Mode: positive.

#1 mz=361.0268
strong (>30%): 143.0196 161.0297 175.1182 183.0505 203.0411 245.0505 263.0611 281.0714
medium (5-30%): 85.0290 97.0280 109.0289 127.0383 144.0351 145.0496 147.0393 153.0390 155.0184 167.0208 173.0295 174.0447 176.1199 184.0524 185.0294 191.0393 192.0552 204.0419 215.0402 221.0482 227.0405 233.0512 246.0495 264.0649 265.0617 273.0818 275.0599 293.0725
Reads as inorganic or metal-containing ion. A better scan would help confirm this. RT = 0.2 min

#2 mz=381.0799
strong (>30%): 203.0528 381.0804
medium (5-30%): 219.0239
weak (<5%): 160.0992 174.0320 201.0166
C15H18NaO10+; most likely C15H18O10 as [M+Na]+. No structure assigned. RT = 0.2 min.
Chance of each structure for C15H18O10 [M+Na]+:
  Cc1cc(O)c(C=O)c(O)c1C(=O)OC1OC(CO)C(O)C(O)C1O (in silico) (9%)
  Cc1c(O)cc(O)c(C=O)c1C(=O)OC1OC(CO)C(O)C(O)C1O (in silico) (3%)
  Cc1c(O)cc(C(=O)OC2OC(CO)C(O)C(O)C2O)c(C=O)c1O (in silico) (3%)
  something else (85%)
Annotated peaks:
  201.0166 C9H6NaO4+
  203.0528 C6H12NaO6+
  381.0804 C15H18NaO10+ precursor

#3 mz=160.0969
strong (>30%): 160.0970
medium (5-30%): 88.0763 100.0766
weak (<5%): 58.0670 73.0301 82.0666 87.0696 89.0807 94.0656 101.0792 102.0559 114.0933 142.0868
C7H14NO3+; most likely C7H13NO3 as [M+H]+. No structure assigned. RT = 0.2 min.
Annotated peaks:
  88.0763 C4H10NO+ loss of C3H4O2
  100.0766 C5H10NO+ loss of C2H4O2
  102.0559 C4H8NO2+ loss of C3H6O
  142.0868 C7H12NO2+ loss of H2O
  160.0970 C7H14NO3+ precursor

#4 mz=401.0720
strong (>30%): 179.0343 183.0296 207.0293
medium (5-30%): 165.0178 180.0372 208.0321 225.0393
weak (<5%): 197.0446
Ion formula probably C16H17O12+. RT = 0.4 min.
Annotated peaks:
  165.0178 C8H5O4+
  179.0343 C9H7O4+
  183.0296 C8H7O5+
  207.0293 C10H7O5+
  225.0393 C10H9O6+

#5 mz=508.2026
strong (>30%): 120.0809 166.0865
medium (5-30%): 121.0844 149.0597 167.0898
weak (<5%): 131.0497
Ion formula probably C21H34NO13+. This ion alone may not settle the call. RT = 0.5 min.
Annotated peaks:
  120.0809 C8H10N+
  149.0597 C9H9O2+
  166.0865 C9H12NO2+

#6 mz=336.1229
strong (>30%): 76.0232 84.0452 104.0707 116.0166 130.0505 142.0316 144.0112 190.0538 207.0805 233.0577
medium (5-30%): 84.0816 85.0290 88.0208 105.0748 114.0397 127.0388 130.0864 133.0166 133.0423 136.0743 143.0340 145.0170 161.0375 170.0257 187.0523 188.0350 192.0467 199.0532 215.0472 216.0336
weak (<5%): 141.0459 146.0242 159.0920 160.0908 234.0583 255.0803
[M+H]+ of C12H21N3O6S; probably Glutathione ethyl ester, CCOC(=O)CNC(=O)C(CS)NC(=O)CCC(N)C(=O)O or a near isomer. RT = 0.7 min.
Chance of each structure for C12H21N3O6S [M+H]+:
  Glutathione ethyl ester, CCOC(=O)CNC(=O)C(CS)NC(=O)CCC(N)C(=O)O (78%)
  something else (22%)
Annotated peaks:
  84.0452 C4H6NO+
  84.0816 C5H10N+
  85.0290 C4H5O2+
  88.0208 C3H6NS+
  104.0707 C4H10NO2+
  116.0166 C4H6NOS+
  127.0388 C6H7O3+
  130.0505 C5H8NO3+
  130.0864 C6H12NO2+
  133.0423 C4H9N2OS+
  141.0459 C9H5N2+
  142.0316 C6H8NOS+
  144.0112 C5H6NO2S+
  159.0920 C10H11N2+
  160.0908 C6H14N3S+
  161.0375 C5H9N2O2S+
  188.0350 C10H6NO3+
  190.0538 C7H12NO3S+
  199.0532 C8H11N2O2S+
  207.0805 C7H15N2O3S+
  216.0336 C8H10NO4S+
  255.0803 C11H15N2O3S+ loss of CH7NO3

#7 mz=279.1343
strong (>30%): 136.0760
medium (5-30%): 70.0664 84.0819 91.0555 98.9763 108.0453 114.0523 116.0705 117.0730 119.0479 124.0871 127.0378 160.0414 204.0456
[M+H]+ of C14H18N2O4; a weak lead is tyrosyl-proline, NC(Cc1ccc(O)cc1)C(=O)N1CCCC1C(=O)O or something close to it. Likely class: Carboxylic acids and derivatives. A better scan would help confirm this. RT = 0.7 min.
Chance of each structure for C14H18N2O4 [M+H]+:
  tyrosyl-proline, NC(Cc1ccc(O)cc1)C(=O)N1CCCC1C(=O)O (48%)
  something else (52%)
Annotated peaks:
  108.0453 C6H6NO+
  116.0705 C5H10NO2+
  136.0760 C8H10NO+

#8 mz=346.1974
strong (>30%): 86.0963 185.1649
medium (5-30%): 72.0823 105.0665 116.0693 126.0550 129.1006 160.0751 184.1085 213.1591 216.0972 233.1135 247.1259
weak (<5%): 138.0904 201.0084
C15H28N3O6+; most likely C15H27N3O6 as [M+H]+. No structure assigned. Likely class: Polypeptides. RT = 0.7 min.
Chance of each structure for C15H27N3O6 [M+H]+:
  Leu-Val-Asp, CC(C)CC(N)C(=O)NC(C(=O)NC(CC(=O)O)C(=O)O)C(C)C (30%)
  Ile-Val-Asp, CCC(C)C(N)C(=O)NC(C(=O)NC(CC(=O)O)C(=O)O)C(C)C (10%)
  something else (60%)
Annotated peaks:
  86.0963 C5H12N+
  105.0665 C3H9N2O2+
  126.0550 C6H8NO2+
  160.0751 C10H10NO+
  184.1085 C8H14N3O2+
  185.1649 C10H21N2O+
  213.1591 C11H21N2O2+
  233.1135 C9H17N2O5+

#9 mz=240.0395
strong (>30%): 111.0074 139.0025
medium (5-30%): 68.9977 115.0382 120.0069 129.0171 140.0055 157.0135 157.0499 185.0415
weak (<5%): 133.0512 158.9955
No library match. No confident formula. By mass alone: 111.0074 C5H3O3+. RT = 0.9 min

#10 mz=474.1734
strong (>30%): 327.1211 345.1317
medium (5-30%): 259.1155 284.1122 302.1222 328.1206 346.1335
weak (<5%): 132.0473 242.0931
Likely Folinic acid, Nc1nc(=O)c2c([nH]1)NCC(CNc1ccc(C(=O)NC(CCC(=O)O)C(=O)O)cc1)N2C=O (C20H23N7O7, [M+H]+). Likely class: Carboxylic acids and derivatives. RT = 1.0 min.
Chance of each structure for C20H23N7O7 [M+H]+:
  Folinic acid, Nc1nc(=O)c2c([nH]1)NCC(CNc1ccc(C(=O)NC(CCC(=O)O)C(=O)O)cc1)N2C=O (75%)
  CN1C(=O)c2nc(N)nc(=O)n2CC1CNc1ccc(C(=O)NC(CCC(=O)O)C(=O)O)cc1 (5%)
  10-Formyltetrahydrofolate, Nc1nc2c(c(=O)[nH]1)NC(CN(C=O)c1ccc(C(=O)NC(CCC(=O)O)C(=O)O)cc1)CN2 (3%)
  something else (17%)
Annotated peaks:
  259.1155 C8H15N6O4+
  284.1122 C11H16N4O5+•
  302.1222 C9H16N7O5+
  327.1211 C15H15N6O3+
  328.1206 C19H14N5O+
  345.1317 C15H17N6O4+

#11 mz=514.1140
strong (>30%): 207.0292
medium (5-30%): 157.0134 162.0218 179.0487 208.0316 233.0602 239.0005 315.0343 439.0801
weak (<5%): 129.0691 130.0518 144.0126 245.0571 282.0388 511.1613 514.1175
Ion formula probably C20H24N3O11S+. Likely class: Carboxylic acids and derivatives. RT = 1.4 min.
Annotated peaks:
  144.0126 C5H6NO2S+
  157.0134 C6H5O5+
  162.0218 C5H8NO3S+
  207.0292 C10H7O5+
  239.0005 C10H7O5S+
  282.0388 C7H12N3O7S+
  315.0343 C12H11O10+
  439.0801 C18H19N2O9S+ loss of C2H5NO2
  514.1175 C20H24N3O11S+ precursor

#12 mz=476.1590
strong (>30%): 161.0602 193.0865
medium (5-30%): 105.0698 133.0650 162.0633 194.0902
Ion formula probably C20H30NO10S+. RT = 1.7 min.
Annotated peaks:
  105.0698 C8H9+
  133.0650 C9H9O+
  161.0602 C10H9O2+
  193.0865 C11H13O3+

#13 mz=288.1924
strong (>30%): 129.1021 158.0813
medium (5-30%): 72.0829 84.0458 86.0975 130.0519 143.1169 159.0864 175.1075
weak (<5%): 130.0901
Ion formula probably C13H26N3O4+. This ion alone may not settle the call. RT = 2.6 min.
Annotated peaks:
  86.0975 C5H12N+
  129.1021 C6H13N2O+
  158.0813 C7H12NO3+
  175.1075 C7H15N2O3+

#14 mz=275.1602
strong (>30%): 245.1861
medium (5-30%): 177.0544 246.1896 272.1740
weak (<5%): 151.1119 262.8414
Ion formula probably C12H23N2O5+. A better scan would help confirm this. Much of the strong signal is not assigned to this ion. RT = 3.0 min

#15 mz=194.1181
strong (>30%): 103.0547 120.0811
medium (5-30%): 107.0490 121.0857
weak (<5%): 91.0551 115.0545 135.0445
Tentatively Ethyl L-phenylalanate, CCOC(=O)C(N)Cc1ccccc1 (C11H15NO2, [M+H]+). RT = 3.1 min.
Chance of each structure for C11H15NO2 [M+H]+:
  Ethyl L-phenylalanate, CCOC(=O)C(N)Cc1ccccc1 (63%)
  something else (37%)
Annotated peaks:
  91.0551 C7H7+
  103.0547 C8H7+ loss of C3H9NO2
  107.0490 C7H7O+ loss of C4H9NO
  120.0811 C8H10N+ loss of C3H6O2

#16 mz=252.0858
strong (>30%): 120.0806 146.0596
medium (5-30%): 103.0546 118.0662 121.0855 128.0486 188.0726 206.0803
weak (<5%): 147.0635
Tentatively n-carboxyacetyl-d-phenylalanine, O=C(O)CC(=O)NC(Cc1ccccc1)C(=O)O (C12H13NO5, [M+H]+). RT = 3.2 min.
Chance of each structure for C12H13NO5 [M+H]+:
  n-carboxyacetyl-d-phenylalanine, O=C(O)CC(=O)NC(Cc1ccccc1)C(=O)O (52%)
  something else (48%)
Annotated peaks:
  103.0546 C8H7+
  118.0662 C8H8N+
  120.0806 C8H10N+
  146.0596 C9H8NO+

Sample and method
Source given for the study: food metagenome
Acquired on: maXis
Method: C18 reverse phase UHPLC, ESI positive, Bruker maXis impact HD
Material: Orange_raw
Extract: ethanol-water (19:1)
Food category: food_source_plant
Setting: solid material, frozen
Title: GFOP - Food - Beverage - Data set 1
